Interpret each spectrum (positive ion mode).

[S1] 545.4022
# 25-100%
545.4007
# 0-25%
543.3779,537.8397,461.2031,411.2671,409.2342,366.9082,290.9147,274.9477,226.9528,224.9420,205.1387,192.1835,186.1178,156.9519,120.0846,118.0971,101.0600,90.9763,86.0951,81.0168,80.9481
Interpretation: Small ions: 118.0971 C4H12N3O+, 101.0600 C5H9O2+. No confident formula. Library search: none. tR 1151 s.

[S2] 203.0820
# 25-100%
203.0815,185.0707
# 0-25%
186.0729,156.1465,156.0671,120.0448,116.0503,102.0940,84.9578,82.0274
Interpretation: [M+H]+ of C11H10N2O2, probably Vasicinone, O=c1c2ccccc2nc2n1CCC2O. This scan alone may not settle the call. Estimated probability 0.81. tR 1169 s.
Peak assignments: 203.0815 = C11H11N2O2+ (precursor); 185.0707 = C11H9N2O+ loss of H2O; 120.0448 = C7H6NO+ loss of C4H5NO; 116.0503 = C8H6N+ loss of C3H5NO2
Chance of each structure for C11H10N2O2 [M+H]+: Vasicinone, O=c1c2ccccc2nc2n1CCC2O, p=0.81; other, p=0.19

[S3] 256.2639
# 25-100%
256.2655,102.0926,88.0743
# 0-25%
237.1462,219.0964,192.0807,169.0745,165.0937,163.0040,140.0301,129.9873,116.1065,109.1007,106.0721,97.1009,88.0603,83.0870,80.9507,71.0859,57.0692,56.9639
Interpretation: Small ions: 97.1009 C7H13+, 71.0859 C5H11+. No confident formula. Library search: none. tR 1174 s.

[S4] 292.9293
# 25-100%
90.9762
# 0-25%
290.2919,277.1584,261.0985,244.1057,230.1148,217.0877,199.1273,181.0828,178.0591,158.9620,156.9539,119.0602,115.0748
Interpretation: Reads as inorganic or metal-containing ion. Estimated probability 0.80. tR 1174 s.

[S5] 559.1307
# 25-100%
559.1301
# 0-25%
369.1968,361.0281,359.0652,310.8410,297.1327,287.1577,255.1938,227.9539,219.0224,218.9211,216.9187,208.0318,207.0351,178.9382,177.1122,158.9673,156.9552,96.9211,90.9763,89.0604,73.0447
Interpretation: Small ions: 89.0604 C4H9O2+. No confident formula. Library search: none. tR 1178 s.

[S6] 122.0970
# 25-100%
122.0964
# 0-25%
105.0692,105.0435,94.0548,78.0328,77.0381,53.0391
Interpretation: Tentative composition C8H12N+. This scan alone may not settle the call. Estimated probability 0.55. tR 1189 s.
Peak assignments: 122.0964 = C8H12N+ (precursor); 105.0692 = C8H9+ loss of NH3; 77.0381 = C6H5+ loss of C2H7N; 53.0391 = C4H5+ loss of C4H7N

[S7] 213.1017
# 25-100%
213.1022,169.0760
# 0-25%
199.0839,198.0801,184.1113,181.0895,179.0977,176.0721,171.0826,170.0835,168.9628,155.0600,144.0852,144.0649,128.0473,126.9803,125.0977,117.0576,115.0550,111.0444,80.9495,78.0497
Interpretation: C13H13N2O+; most likely C13H12N2O as [M+H]+. No structure assigned. This scan alone may not settle the call. Estimated probability 0.83. tR 1197 s.
Peak assignments: 213.1022 = C13H13N2O+ (precursor); 170.0835 = C11H10N2+•; 169.0760 = C11H9N2+ loss of C2H4O; 155.0600 = C10H7N2+ loss of C3H6O; 115.0550 = C9H7+ loss of C4H6N2O
Chance of each structure for C13H12N2O [M+H]+: Harmine, COc1ccc2c(c1)[nH]c1c(C)nccc12, p=0.31; 6-Methoxyharman, COc1ccc2[nH]c3c(C)nccc3c2c1, p=0.11; 7-methoxy-1-methyl-2H-pyrido[3,4-b]indole, COc1ccc2c3cc[nH]c(C)c-3nc2c1, p=0.04; other, p=0.54

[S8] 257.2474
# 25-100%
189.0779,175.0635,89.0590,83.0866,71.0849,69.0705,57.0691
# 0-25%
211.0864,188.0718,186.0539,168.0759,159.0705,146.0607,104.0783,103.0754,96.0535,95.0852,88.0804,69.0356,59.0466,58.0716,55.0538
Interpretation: Composition C16H33O2+; not identified further. Some main peaks are unassigned, so the spectrum may be mixed. tR 1197 s.

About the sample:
Organism: Pseudomonas aeruginosa
Mass spectrometer: timsTOF Pro
Preparation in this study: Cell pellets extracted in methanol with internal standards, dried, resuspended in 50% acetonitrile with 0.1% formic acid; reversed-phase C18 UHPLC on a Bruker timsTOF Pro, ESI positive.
Extract: methanol
Strain: isolate F2165
Material: bacterial cell pellet
Medium: LB medium
Method: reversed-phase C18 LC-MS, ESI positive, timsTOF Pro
Time: grown to OD600 about 2
Title: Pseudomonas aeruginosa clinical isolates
